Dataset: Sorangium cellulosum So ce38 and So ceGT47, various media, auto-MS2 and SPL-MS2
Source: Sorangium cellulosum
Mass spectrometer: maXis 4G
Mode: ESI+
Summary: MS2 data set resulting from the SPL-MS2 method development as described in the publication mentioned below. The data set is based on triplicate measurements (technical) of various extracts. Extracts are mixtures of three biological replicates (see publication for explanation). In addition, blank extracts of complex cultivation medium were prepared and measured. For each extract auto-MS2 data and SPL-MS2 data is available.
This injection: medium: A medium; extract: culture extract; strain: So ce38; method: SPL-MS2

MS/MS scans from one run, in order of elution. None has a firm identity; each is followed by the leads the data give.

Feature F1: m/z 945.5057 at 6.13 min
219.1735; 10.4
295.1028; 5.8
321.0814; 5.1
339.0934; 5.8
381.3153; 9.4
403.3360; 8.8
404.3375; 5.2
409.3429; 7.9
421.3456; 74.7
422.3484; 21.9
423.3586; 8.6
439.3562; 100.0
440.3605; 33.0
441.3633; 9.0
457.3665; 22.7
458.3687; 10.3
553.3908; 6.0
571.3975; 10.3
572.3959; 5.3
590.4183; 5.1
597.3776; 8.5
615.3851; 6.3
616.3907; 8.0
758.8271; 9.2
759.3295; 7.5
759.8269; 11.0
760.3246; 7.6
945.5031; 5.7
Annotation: [M+H]+ of C47H76O19; a weak lead is CC1(C)CC2C3=CCC4C5(C)CCC(OC6OC(C(=O)O)C(O)C(O)C6OC6OC(CO)C(O)C(O)C6O)C(C)(CO)C5CCC4(C)C3(C)CCC2(C)C(O)C1OC1OCC(O)C(O)C1O or something close to it. Confidence 0.52.
Ranked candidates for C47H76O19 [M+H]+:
Kudzusaponin SA2, CC1(C)CC2C3=CCC4C5(C)CCC(OC6OC(C(=O)O)C(O)C(O)C6OC6OC(CO)C(O)C(O)C6O)C(C)(CO)C5CCC4(C)C3(C)CCC2(C)C(OC2OCC(O)C(O)C2O)C1O 20%
CC1(C)CC2C3=CCC4C5(C)CCC(OC6OC(C(=O)O)C(O)C(O)C6OC6OC(CO)C(O)C(O)C6O)C(C)(CO)C5CCC4(C)C3(C)CCC2(C)C(O)C1OC1OCC(O)C(O)C1O 3%
other 77%
Peaks:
219.1735: C15H23O+
295.1028: C11H19O9+
321.0814: C12H17O10+
339.0934: C12H19O11+
381.3153: C27H41O+
403.3360: C30H43+
421.3456: C30H45O+
439.3562: C30H47O2+
457.3665: C30H49O3+
571.3975: C35H55O6+
597.3776: C36H53O7+
615.3851: C36H55O8+
945.5031: precursor

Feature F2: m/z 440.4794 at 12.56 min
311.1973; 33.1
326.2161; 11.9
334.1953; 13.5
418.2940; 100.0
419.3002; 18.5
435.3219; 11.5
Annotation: Tentative composition C29H62NO+. This scan alone may not settle the call.

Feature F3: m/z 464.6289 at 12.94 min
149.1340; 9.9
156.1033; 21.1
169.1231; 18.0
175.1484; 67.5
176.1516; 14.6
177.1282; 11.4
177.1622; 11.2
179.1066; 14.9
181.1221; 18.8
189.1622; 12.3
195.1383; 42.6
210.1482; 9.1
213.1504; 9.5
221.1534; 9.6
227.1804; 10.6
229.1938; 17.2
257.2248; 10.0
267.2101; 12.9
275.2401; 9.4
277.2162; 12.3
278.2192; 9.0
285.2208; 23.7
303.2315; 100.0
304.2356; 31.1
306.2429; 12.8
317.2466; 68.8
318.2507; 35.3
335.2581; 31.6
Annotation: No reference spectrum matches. No confident formula. Fragments with one fitting formula: 169.1231 C10H17O2+.

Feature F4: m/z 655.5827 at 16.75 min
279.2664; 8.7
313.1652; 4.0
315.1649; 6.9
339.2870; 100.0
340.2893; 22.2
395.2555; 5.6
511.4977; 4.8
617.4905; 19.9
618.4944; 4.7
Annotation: Tentative composition C38H80NaO6+. This scan alone may not settle the call. Confidence 0.89.
